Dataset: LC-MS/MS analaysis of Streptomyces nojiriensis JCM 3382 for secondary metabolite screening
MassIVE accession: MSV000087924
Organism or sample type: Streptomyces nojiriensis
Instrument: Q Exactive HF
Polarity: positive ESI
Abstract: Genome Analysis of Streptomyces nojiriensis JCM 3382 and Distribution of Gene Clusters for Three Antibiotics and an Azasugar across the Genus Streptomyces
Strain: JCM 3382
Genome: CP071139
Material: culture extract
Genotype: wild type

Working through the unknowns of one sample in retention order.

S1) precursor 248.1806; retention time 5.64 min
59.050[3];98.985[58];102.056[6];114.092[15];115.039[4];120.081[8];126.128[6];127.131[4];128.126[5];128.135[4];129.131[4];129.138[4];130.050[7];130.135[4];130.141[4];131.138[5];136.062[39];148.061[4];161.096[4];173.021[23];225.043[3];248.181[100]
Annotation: Fragments with one fitting formula: 130.135 C6H16N3+, 126.128 C8H16N+, 114.092 C6H12NO+. No formula scored well. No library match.

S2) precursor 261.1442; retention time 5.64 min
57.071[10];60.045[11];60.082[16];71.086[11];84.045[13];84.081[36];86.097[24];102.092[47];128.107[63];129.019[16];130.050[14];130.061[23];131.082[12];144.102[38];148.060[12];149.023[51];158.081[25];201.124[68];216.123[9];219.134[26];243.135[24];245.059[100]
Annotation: Losses from the precursor: H2O to 243.135, C2H2O to 219.134, C2H4O2 to 201.124. Main product ions: 201.124 C9H17N2O3+, 144.102 C7H14NO2+, 128.107 C7H14NO+, 102.092 C5H12NO+. Best ion formula, uncertain: C11H21N2O5+.

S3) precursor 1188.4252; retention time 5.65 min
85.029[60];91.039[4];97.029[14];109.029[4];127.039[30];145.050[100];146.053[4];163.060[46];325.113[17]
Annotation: Fragments with one fitting formula: 127.039 C6H7O3+, 97.029 C5H5O2+, 85.029 C4H5O2+. No formula scored well. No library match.

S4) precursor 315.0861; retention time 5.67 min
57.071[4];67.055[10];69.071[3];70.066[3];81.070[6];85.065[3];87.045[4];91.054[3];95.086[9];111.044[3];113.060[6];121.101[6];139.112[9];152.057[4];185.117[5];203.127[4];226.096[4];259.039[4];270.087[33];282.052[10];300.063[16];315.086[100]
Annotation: C17H15O6+; most likely C17H14O6 as [M+H]+. No structure assigned.

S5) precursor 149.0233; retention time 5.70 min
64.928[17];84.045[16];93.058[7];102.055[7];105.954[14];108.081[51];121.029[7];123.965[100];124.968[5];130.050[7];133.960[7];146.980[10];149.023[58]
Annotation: The ion is C8H5O3+. May be an in-source fragment. Some main peaks are unassigned, so the spectrum may be mixed.

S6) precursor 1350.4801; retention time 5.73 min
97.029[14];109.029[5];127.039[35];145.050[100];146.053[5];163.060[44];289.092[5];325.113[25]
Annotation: Fragments with one fitting formula: 127.039 C6H7O3+, 109.029 C6H5O2+, 97.029 C5H5O2+. No formula scored well. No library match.

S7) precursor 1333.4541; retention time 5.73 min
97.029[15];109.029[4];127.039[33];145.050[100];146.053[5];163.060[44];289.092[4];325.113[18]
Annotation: Fragments with one fitting formula: 127.039 C6H7O3+, 97.029 C5H5O2+. No formula scored well. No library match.

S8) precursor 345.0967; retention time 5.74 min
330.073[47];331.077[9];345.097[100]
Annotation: The ion is C18H17O7+.

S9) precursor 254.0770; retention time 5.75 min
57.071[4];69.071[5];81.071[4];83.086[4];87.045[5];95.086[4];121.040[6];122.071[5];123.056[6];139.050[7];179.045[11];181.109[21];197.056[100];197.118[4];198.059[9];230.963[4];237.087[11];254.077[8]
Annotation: Losses from the precursor: C2H5NO2 to 179.045. C10H12N3O5+; most likely C10H11N3O5 as [M+H]+. No structure assigned. Likely class: Carboxylic acids and derivatives.
Candidates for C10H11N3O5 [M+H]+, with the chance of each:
- O=C(O)CNC(=O)c1c(O)nc2n(c1=O)CCC2 (in silico): 0.15
- O=C(O)CNC(=O)c1c(O)c2c([nH]c1=O)CNC2: 0.03
- something else: 0.82

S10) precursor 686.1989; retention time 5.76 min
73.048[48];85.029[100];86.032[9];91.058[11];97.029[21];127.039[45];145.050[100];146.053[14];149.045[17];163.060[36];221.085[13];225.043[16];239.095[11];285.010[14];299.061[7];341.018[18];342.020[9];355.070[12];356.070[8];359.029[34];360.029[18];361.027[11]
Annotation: Fragments with one fitting formula: 149.045 C5H9O5+, 127.039 C6H7O3+, 97.029 C5H5O2+, 85.029 C4H5O2+. No formula scored well. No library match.

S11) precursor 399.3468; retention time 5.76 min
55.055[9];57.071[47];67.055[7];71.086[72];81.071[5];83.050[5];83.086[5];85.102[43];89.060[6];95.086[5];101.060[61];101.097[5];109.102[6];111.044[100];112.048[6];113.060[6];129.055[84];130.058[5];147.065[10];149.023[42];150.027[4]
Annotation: C24H47O4+; most likely C24H46O4 as [M+H]+. No structure assigned. Likely class: Fatty Acyls.
Candidates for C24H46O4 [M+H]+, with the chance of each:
- bis(7-methyloctyl) hexanedioate, CC(C)CCCCCCOC(=O)CCCCC(=O)OCCCCCCC(C)C: 0.16
- dinonyl hexanedioate, CCCCCCCCCOC(=O)CCCCC(=O)OCCCCCCCCC: 0.03
- something else: 0.81

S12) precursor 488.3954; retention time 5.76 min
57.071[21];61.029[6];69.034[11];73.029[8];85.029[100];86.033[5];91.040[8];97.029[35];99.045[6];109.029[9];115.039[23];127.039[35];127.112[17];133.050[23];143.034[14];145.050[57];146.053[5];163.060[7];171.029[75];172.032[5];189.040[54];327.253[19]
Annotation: Fragments with one fitting formula: 133.050 C5H9O4+, 127.112 C8H15O+, 127.039 C6H7O3+, 115.039 C5H7O3+, 109.029 C6H5O2+, 97.029 C5H5O2+, 91.040 C3H7O3+, 85.029 C4H5O2+. No formula scored well. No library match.

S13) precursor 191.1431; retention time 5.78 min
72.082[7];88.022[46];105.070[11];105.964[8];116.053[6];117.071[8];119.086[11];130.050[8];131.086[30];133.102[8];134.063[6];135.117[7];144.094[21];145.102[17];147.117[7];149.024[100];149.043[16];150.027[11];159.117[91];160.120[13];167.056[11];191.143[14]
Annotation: Losses from the precursor: CH4O to 159.117, C2H6O to 145.102. The ion is C13H19O+.

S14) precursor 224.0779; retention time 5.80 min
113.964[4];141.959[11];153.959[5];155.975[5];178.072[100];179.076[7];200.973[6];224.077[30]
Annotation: Losses from the precursor: CH2O2 to 178.072. [M+H]+ of C8H9N5O3; best candidate, uncertain: 2-[(6-oxo-1,7-dihydropurin-2-yl)amino]propanoic acid, CC(Nc1nc2nc[nH]c2c(=O)[nH]1)C(=O)O. This scan alone may not settle the call.
Candidates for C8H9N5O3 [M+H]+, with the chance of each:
- 2-[(6-oxo-1,7-dihydropurin-2-yl)amino]propanoic acid, CC(Nc1nc2nc[nH]c2c(=O)[nH]1)C(=O)O: 0.52
- something else: 0.48

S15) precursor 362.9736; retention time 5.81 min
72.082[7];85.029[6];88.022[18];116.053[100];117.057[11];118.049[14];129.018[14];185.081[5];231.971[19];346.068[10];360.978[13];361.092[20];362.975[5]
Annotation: Fragments with one fitting formula: 129.018 C5H5O4+, 85.029 C4H5O2+. No formula scored well. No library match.

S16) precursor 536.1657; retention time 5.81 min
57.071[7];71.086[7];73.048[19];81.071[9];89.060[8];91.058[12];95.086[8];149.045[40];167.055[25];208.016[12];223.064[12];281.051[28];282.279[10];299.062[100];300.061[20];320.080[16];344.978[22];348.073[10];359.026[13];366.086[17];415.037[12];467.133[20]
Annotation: Fragments with one fitting formula: 149.045 C5H9O5+, 95.086 C7H11+, 89.060 C4H9O2+. No formula scored well. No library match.

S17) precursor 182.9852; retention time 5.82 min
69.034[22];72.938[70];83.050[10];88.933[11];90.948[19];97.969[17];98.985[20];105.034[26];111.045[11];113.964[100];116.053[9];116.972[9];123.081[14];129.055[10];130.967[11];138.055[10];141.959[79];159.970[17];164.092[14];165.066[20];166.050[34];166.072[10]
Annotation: No formula scored well. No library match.

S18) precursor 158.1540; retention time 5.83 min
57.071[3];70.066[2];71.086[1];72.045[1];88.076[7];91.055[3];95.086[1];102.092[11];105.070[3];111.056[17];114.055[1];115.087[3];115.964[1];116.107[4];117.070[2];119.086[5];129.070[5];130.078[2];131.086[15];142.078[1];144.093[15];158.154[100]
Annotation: Losses from the precursor: C3H6 to 116.107, C4H8 to 102.092. Fragment formulas: 116.107 C6H14NO+, 102.092 C5H12NO+, 88.076 C4H10NO+, 57.071 C4H9+. C9H20NO+; most likely C9H19NO as [M+H]+. No structure assigned.

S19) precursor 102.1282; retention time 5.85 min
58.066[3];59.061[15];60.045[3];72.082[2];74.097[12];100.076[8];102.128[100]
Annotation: Losses from the precursor: C2H4 to 74.097. C6H16N+; most likely C6H15N as [M+H]+. No structure assigned.

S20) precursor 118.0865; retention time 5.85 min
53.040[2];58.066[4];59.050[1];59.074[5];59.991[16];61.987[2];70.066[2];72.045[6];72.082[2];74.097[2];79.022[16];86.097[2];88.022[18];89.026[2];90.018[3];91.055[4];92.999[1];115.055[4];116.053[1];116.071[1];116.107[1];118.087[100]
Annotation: Losses from the precursor: CO2 to 74.097, CH2O2 to 72.082, C2H6O to 72.045, C2H4O2 to 58.066. Best ion formula, uncertain: C5H12NO2+.

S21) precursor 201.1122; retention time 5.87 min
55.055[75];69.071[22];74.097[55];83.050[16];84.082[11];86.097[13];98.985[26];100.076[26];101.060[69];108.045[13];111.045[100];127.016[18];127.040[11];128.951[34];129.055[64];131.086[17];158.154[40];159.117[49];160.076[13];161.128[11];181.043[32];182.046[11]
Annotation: The ion at 101.060 would be the monomer if this is a proton-bound dimer. Losses from the precursor: C5H8O4 to 69.071, C6H10O4 to 55.055. Fragments with one fitting formula: 129.055 C6H9O3+, 127.040 C6H7O3+, 111.045 C6H7O2+, 101.060 C5H9O2+, 83.050 C5H7O+. No formula scored well. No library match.

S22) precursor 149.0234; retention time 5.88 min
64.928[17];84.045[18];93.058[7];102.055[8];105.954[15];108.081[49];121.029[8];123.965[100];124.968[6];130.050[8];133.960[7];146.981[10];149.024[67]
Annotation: Best ion formula, uncertain: C8H5O3+. May be an in-source fragment. Some main peaks are unassigned, so the spectrum may be mixed.
